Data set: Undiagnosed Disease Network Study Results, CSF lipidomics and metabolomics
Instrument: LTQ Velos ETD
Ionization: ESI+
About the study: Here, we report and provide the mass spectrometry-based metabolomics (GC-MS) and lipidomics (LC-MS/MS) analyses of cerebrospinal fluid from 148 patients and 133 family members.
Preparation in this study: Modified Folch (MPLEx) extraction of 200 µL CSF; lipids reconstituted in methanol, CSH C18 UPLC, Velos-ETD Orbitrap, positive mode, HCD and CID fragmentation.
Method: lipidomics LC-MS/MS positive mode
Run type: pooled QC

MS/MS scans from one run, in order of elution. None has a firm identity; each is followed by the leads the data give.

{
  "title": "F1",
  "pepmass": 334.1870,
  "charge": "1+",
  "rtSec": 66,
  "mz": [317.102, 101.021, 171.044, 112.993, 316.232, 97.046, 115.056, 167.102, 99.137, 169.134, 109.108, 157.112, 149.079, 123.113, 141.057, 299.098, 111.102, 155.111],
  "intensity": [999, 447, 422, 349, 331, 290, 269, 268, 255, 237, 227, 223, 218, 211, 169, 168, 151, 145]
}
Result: Fragments with one fitting formula: 169.134 C9H17N2O+. Formula: undetermined. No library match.

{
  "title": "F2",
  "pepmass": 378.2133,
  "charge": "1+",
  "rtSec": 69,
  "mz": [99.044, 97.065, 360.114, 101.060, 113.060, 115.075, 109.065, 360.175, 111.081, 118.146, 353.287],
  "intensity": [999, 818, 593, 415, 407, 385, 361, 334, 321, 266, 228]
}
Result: Fragments with one fitting formula: 115.075 C6H11O2+, 113.060 C6H9O2+, 111.081 C7H11O+, 109.065 C7H9O+, 101.060 C5H9O2+, 99.044 C5H7O2+, 97.065 C6H9O+. Formula: undetermined. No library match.

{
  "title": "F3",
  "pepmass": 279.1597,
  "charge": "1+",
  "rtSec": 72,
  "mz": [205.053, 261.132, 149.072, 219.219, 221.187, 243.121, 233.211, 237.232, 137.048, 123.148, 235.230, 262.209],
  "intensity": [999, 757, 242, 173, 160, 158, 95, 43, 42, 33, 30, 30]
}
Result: Composition C16H23O4+; not identified further. A better scan would help confirm this. Some main peaks are unassigned, so the spectrum may be mixed.

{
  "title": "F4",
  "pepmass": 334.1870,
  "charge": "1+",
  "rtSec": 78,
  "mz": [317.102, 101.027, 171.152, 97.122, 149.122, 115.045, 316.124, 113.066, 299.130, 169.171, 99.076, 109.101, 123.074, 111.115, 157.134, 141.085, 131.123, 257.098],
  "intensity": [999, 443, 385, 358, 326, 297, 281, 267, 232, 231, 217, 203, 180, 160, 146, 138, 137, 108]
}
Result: Best ion formula, uncertain: C15H28NO7+. A better scan would help confirm this. Some main peaks are unassigned, so the spectrum may be mixed.

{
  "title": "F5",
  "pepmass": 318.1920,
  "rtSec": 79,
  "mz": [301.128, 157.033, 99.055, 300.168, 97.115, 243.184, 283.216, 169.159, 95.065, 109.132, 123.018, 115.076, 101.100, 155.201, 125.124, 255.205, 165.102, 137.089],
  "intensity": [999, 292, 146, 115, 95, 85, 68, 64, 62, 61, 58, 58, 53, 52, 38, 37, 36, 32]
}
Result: Composition C15H28NO6+; not identified further. A better scan would help confirm this. Some main peaks are unassigned, so the spectrum may be mixed.

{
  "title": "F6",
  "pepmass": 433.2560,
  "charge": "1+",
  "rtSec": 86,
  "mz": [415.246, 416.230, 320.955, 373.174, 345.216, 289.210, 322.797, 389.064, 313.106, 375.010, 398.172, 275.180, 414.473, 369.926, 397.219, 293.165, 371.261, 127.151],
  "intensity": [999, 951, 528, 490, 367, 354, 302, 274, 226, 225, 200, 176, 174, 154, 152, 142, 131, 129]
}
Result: Neutral losses: NH3 to 416.230, H2O to 415.246. Formula: undetermined. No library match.

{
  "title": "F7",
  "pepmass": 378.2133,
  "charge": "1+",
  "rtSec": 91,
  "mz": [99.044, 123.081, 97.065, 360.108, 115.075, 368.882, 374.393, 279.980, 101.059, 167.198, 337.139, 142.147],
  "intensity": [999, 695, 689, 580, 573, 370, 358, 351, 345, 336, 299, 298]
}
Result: Ion C17H32NO8+, likely [M+NH4]+ of C17H28O8; structure open. A better scan would help confirm this.
Peak formulas, by exact mass: 97.065 C6H9O+ | 99.044 C5H7O2+ | 115.075 C6H11O2+ | 123.081 C8H11O+

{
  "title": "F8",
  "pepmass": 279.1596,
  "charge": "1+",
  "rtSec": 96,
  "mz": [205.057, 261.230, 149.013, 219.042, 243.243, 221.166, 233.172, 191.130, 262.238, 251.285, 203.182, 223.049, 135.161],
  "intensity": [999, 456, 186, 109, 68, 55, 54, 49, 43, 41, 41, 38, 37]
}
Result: Composition C16H23O4+; not identified further. A better scan would help confirm this. Some main peaks are unassigned, so the spectrum may be mixed.

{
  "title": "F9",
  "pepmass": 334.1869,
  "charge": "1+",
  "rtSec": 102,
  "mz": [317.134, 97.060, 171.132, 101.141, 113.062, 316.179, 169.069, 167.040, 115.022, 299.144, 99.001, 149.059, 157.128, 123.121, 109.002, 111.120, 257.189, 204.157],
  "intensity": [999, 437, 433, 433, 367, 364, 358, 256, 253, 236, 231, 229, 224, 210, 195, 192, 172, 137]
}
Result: Best ion formula, uncertain: C15H28NO7+. A better scan would help confirm this. Some main peaks are unassigned, so the spectrum may be mixed.

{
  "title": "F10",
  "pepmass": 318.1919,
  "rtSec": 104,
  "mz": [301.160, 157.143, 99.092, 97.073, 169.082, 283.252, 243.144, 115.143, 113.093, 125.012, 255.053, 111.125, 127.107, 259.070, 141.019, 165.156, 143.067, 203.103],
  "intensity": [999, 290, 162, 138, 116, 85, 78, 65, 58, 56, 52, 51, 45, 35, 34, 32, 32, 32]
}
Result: Composition C15H28NO6+; not identified further. A better scan would help confirm this. Some main peaks are unassigned, so the spectrum may be mixed.

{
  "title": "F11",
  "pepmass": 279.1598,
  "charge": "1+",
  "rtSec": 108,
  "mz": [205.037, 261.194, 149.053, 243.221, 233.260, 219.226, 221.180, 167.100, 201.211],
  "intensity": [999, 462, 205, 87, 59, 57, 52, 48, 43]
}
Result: Composition C16H23O4+; not identified further. A better scan would help confirm this. Some main peaks are unassigned, so the spectrum may be mixed.

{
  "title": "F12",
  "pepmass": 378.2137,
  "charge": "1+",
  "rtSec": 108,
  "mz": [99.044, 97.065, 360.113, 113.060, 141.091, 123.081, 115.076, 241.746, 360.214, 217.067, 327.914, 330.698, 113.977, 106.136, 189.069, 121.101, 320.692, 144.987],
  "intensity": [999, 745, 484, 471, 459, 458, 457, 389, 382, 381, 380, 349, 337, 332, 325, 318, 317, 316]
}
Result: Ion C17H32NO8+, likely [M+NH4]+ of C17H28O8; structure open. A better scan would help confirm this.
Peak formulas, by exact mass: 97.065 C6H9O+ | 99.044 C5H7O2+ | 113.060 C6H9O2+ | 115.076 C6H11O2+ | 121.101 C9H13+ | 123.081 C8H11O+ | 141.091 C8H13O2+ | 189.069 C15H9+

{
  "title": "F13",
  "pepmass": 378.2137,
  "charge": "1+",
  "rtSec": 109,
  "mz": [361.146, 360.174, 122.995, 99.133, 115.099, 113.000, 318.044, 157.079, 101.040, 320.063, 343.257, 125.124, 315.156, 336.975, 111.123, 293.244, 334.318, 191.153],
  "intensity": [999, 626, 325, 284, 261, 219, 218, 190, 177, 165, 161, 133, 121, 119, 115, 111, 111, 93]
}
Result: Best ion formula, uncertain: C17H32NO8+. A better scan would help confirm this. Some main peaks are unassigned, so the spectrum may be mixed.

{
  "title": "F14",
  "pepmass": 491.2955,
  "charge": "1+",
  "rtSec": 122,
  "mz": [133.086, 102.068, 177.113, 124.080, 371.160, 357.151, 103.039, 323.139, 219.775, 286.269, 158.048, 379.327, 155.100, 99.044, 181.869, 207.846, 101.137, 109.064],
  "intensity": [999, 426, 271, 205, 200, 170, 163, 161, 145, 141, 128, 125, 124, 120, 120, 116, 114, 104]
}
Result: Fragments with one fitting formula: 133.086 C6H13O3+, 103.039 C4H7O3+, 99.044 C5H7O2+. Formula: undetermined. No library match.

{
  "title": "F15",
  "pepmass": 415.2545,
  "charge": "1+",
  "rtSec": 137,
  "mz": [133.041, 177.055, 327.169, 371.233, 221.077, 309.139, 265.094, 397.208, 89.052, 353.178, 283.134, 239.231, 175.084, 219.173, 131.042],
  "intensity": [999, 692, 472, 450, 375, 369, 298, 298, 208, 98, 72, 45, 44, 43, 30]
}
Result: Composition C18H39O10+; not identified further. A better scan would help confirm this. Some main peaks are unassigned, so the spectrum may be mixed.
